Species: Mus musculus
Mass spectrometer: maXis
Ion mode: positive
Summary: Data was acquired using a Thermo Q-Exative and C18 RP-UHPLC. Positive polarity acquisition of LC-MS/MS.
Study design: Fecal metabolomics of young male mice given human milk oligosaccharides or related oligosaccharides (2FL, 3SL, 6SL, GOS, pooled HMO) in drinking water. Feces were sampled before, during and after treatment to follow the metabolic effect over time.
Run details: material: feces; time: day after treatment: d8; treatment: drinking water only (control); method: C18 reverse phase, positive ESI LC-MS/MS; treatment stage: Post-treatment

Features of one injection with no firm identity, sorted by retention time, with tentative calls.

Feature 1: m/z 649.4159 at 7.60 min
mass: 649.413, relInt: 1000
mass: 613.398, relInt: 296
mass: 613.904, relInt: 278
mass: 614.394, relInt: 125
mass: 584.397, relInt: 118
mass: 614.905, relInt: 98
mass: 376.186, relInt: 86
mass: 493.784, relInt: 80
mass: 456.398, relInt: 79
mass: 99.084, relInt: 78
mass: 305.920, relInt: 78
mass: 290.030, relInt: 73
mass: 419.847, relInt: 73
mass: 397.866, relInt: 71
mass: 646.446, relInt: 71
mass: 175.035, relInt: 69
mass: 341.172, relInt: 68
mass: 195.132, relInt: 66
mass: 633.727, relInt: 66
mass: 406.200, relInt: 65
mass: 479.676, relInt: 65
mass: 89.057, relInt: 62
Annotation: Neutral losses: 2 H2O to 613.398.

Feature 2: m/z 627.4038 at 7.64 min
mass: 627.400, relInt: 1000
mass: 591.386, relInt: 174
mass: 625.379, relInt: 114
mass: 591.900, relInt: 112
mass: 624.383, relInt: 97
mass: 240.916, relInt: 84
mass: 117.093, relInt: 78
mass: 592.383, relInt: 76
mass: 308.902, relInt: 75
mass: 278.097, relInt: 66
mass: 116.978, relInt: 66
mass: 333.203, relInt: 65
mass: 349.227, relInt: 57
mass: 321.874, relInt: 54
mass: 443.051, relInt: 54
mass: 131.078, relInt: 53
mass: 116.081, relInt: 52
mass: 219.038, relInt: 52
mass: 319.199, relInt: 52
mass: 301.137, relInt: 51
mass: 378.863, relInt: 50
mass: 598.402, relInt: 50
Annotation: Neutral losses: 2 H2O to 591.386. Small ions: 116.081 C4H10N3O+.

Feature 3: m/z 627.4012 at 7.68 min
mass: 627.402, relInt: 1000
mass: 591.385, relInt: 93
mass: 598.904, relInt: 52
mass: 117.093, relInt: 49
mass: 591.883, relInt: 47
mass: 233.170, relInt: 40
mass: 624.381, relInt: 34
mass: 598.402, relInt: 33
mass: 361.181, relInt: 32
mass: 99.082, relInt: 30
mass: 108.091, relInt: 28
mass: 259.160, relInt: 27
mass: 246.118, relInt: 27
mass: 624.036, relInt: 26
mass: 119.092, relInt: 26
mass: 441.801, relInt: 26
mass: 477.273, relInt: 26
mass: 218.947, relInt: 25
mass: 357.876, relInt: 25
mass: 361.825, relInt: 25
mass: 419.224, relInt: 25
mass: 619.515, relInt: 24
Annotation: Neutral losses: 2 H2O to 591.385.

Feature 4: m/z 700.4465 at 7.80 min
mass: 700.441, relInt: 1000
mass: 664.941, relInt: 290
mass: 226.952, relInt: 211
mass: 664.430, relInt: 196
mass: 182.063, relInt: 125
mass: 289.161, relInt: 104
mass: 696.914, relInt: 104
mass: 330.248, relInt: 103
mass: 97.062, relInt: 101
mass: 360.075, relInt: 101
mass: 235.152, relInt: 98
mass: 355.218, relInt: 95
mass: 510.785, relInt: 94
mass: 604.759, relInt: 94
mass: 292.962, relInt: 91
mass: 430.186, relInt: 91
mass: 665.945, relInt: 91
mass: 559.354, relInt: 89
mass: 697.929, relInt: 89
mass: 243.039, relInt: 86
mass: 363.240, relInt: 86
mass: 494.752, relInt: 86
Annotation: Neutral losses: 2 H2O to 664.430.

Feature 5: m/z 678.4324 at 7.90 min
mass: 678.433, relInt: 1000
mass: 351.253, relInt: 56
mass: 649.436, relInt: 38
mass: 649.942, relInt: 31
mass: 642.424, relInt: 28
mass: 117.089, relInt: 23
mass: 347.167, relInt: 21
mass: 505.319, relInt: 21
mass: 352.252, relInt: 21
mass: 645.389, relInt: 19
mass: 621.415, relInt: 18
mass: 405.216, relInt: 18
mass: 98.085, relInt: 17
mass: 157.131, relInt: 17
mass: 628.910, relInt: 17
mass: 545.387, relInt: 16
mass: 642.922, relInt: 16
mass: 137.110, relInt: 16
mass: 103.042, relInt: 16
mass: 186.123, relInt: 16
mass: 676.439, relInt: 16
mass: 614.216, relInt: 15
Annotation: Small ions: 137.110 C8H13N2+.

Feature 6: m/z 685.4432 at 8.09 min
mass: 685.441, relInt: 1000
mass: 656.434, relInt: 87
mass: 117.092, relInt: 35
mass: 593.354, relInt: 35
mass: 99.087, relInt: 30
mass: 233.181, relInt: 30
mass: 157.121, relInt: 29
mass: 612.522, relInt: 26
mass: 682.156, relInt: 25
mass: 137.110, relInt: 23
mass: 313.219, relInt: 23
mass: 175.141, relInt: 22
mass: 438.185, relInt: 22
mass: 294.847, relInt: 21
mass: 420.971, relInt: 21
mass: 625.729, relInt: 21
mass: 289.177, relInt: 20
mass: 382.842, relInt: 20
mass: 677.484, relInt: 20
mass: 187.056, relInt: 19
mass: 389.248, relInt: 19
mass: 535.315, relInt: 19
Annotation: Small ions: 137.110 C8H13N2+.

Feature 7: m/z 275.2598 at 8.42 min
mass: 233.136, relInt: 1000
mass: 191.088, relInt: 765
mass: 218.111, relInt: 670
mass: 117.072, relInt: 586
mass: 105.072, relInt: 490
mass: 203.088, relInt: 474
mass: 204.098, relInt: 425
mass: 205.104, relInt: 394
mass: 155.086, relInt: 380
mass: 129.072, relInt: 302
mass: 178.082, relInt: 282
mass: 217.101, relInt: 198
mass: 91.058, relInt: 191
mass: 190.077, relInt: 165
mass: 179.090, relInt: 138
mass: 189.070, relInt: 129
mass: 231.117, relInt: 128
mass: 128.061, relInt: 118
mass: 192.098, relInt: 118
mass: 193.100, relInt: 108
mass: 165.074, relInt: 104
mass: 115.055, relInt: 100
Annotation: No confident match or formula.

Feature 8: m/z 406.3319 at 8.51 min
mass: 360.326, relInt: 1000, ann: C24H42NO+ loss of CH2O2
mass: 406.330, relInt: 645
mass: 361.330, relInt: 288
mass: 100.088, relInt: 111
mass: 339.220, relInt: 103
mass: 359.181, relInt: 101
mass: 298.804, relInt: 95
mass: 154.007, relInt: 88
mass: 206.159, relInt: 87
mass: 273.144, relInt: 83
mass: 108.046, relInt: 79, ann: C6H6NO+
mass: 296.096, relInt: 79
mass: 362.174, relInt: 79
mass: 123.017, relInt: 77
mass: 192.134, relInt: 76
mass: 207.062, relInt: 73
mass: 223.186, relInt: 73
mass: 226.020, relInt: 73
mass: 361.176, relInt: 72
mass: 212.009, relInt: 71
mass: 359.306, relInt: 71
mass: 199.113, relInt: 68, ann: C14H15O+
Annotation: Ion formula probably C25H44NO3+. Confidence 0.63.

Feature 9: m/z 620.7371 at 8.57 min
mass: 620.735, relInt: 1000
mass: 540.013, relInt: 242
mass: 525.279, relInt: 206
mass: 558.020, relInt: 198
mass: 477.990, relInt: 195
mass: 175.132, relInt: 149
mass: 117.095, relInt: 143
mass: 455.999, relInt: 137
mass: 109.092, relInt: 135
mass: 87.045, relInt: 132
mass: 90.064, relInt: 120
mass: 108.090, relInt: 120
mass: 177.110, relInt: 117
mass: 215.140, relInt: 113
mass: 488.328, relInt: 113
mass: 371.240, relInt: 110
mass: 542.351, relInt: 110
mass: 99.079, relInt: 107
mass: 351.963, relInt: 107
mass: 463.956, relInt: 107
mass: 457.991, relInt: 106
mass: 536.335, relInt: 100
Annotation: Likely inorganic or metal-containing ion. A better scan would help confirm this. Confidence 0.70.

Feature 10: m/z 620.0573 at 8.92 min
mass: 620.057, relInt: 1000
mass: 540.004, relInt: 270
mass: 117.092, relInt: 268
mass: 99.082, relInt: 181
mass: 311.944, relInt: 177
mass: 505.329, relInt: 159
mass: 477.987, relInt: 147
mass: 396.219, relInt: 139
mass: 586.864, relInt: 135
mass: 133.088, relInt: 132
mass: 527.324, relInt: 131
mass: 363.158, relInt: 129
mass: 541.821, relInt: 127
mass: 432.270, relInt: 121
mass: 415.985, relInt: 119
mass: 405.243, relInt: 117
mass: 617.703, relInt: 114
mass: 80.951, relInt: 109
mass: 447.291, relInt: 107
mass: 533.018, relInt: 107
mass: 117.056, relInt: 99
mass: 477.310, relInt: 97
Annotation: Likely inorganic or metal-containing ion. A better scan would help confirm this. Confidence 0.76.

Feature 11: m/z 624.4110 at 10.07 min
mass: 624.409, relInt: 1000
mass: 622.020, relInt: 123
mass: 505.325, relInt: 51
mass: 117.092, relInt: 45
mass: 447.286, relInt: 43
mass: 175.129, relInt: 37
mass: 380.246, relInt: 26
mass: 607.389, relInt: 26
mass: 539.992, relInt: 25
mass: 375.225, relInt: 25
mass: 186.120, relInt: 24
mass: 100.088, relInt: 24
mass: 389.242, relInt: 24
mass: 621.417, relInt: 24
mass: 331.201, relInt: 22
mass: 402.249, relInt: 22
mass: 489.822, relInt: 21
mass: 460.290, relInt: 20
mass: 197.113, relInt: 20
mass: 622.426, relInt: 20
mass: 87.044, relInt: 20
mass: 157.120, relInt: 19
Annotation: Neutral losses: NH3 to 607.389. Small ions: 87.044 C4H7O2+.

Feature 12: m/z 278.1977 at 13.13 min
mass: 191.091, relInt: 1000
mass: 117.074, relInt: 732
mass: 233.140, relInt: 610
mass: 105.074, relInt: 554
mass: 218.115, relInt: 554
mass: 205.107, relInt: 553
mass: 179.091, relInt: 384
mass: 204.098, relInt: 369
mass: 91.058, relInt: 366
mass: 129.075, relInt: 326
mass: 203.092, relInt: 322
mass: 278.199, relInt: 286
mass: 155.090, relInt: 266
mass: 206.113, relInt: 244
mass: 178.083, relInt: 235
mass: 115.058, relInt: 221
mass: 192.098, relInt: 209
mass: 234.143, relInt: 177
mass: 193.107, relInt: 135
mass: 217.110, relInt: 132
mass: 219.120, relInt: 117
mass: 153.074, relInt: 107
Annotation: Formula candidates: C17H28NS+ 0.25. Neutral losses: C2H7N to 233.140.

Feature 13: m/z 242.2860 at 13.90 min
mass: 142.160, relInt: 1000, ann: C9H20N+
mass: 242.285, relInt: 402, ann: precursor
mass: 130.157, relInt: 207
mass: 186.224, relInt: 194, ann: C12H28N+ loss of C4H8
mass: 184.208, relInt: 176, ann: C12H26N+ loss of C4H10
mass: 143.162, relInt: 151
mass: 128.144, relInt: 119, ann: C8H18N+
mass: 72.056, relInt: 106
mass: 123.124, relInt: 104
mass: 148.029, relInt: 103
mass: 99.881, relInt: 98
mass: 143.066, relInt: 96
mass: 200.132, relInt: 95
mass: 133.972, relInt: 93
mass: 182.141, relInt: 90
mass: 103.055, relInt: 85
mass: 116.974, relInt: 85
mass: 193.874, relInt: 85
mass: 185.061, relInt: 83
mass: 187.226, relInt: 83
mass: 226.123, relInt: 80
mass: 202.858, relInt: 79
Annotation: Tentatively Tetrabutylammonium, CCCC[N+](CCCC)(CCCC)CCCC (C16H36N, [M]+). Likely class: Organonitrogen compounds. Confidence 0.58.
Possible structures for C16H36N [M]+ (probability): Tetrabutylammonium, CCCC[N+](CCCC)(CCCC)CCCC, p=0.58; tributyl(2-methylpropyl)azanium, CCCC[N+](CCCC)(CCCC)CC(C)C, p=0.05; dibutyl-bis(2-methylpropyl)azanium, CCCC[N+](CCCC)(CC(C)C)CC(C)C, p=0.05; dibutyl-ethyl-hexylazanium, CCCCCC[N+](CC)(CCCC)CCCC, p=0.03; none of these, p=0.29
